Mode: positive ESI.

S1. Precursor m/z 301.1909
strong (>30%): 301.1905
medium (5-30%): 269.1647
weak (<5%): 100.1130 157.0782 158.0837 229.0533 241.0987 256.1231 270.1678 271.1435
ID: Ion formula probably C18H25N2O2+. Observed at 3.5 min.
Peak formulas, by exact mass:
  m/z 301.1905 precursor
  m/z 271.1435 C16H19N2O2+ (loss of C2H6)
  m/z 269.1647 C17H21N2O+ (loss of CH4O)
  m/z 158.0837 C10H10N2+•
  m/z 100.1130 C6H14N+

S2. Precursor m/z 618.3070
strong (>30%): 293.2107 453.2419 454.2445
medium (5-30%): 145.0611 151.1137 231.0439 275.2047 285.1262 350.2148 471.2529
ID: Ion formula probably C28H48N3O10S+. A better scan would help confirm this. Observed at 3.5 min.
Peak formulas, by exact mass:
  m/z 471.2529 C23H39N2O6S+ (loss of C5H9NO4)
  m/z 293.2107 C18H29O3+
  m/z 275.2047 C15H31O2S+
  m/z 145.0611 C5H9N2O3+

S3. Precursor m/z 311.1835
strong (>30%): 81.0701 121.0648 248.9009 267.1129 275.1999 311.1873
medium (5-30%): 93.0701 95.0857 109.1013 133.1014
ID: Ion formula probably C17H27O5+. This ion alone may not settle the call. Observed at 3.6 min.

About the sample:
Organism: Zea mays
MS platform: Q-Exactive
Study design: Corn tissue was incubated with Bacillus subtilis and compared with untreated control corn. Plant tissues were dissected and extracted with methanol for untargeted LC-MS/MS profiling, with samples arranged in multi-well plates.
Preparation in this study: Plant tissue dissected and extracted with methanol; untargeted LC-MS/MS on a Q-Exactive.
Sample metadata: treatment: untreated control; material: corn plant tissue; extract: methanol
Dataset: Corn-Bacillus Interaction V
Accession: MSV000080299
